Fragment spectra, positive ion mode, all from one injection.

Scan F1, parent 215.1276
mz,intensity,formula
55.0544,15,C4H7+ loss of C7H12O4
57.0337,10,C3H5O+ loss of C8H14O3
57.0700,11,C4H9+ loss of C7H10O4
67.0543,32,C5H7+ loss of C6H12O4
69.0335,15,C4H5O+ loss of C7H14O3
69.0698,12,C5H9+ loss of C6H10O4
71.0490,15,C4H7O+ loss of C7H12O3
72.0807,20,
72.9370,11,
79.0542,14,C6H7+ loss of C5H12O4
80.9451,13,
81.0333,13,C5H5O+ loss of C6H14O3
81.0697,32,C6H9+ loss of C5H10O4
83.0489,12,C5H7O+ loss of C6H12O3
83.0853,6,C6H11+ loss of C5H8O4
91.0540,16,C7H7+ loss of C4H12O4
95.0491,10,C6H7O+ loss of C5H12O3
95.0854,100,C7H11+ loss of C4H8O4
97.0647,14,C6H9O+ loss of C5H10O3
99.0437,6,C5H7O2+ loss of C6H12O2
105.0696,18,C8H9+ loss of C3H10O4
109.0644,12,C7H9O+ loss of C4H10O3
109.1010,10,C8H13+ loss of C3H6O4
116.9660,37,
119.0854,10,C9H11+ loss of C2H8O4
123.0803,10,C8H11O+ loss of C3H8O3
133.1007,19,C10H13+ loss of CH6O4
142.9817,63,
151.0752,18,C9H11O2+ loss of C2H8O2
151.1118,9,C10H15O+ loss of CH2O2 + H2O
169.0857,11,C9H13O3+ loss of C2H6O
170.9760,19,
179.0701,12,
187.0179,22,
197.0807,14,
215.1263,28,precursor
-> Likely formula C11H18O4 ([M+H]+, ion C11H19O4+). Observed at 7.0 min.

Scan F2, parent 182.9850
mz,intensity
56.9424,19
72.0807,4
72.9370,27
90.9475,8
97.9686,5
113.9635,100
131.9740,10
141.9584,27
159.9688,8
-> Reads as inorganic or metal-containing ion. Observed at 7.0 min.

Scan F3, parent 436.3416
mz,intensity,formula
57.0701,11,C4H9+
71.0855,13,C5H11+
149.0231,100,C8H5O3+
167.0335,11,C8H7O4+
-> Likely formula C26H42O4 ([M+NH4]+, ion C26H46NO4+). Observed at 7.0 min.
Structure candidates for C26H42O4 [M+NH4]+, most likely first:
Dinonyl phthalate, CCCCCCCCCOC(=O)c1ccccc1C(=O)OCCCCCCCCC: 0.11
Octyl decyl phthalate, CCCCCCCCCCOC(=O)c1ccccc1C(=O)OCCCCCCCC: 0.05
1-O-heptyl 2-O-undecyl benzene-1,2-dicarboxylate, CCCCCCCCCCCOC(=O)c1ccccc1C(=O)OCCCCCCC: 0.04
bis(2-ethylheptyl) benzene-1,2-dicarboxylate, CCCCCC(CC)COC(=O)c1ccccc1C(=O)OCC(CC)CCCCC: 0.03
not listed: 0.77

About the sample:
Organism: Mus musculus
MS platform: Q Exactive
Study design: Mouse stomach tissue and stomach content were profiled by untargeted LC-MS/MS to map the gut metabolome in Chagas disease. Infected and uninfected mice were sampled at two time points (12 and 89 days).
Material: stomach tissue
Method: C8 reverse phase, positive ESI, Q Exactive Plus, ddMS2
Title: Mice GIMap Stomach Positive
MassIVE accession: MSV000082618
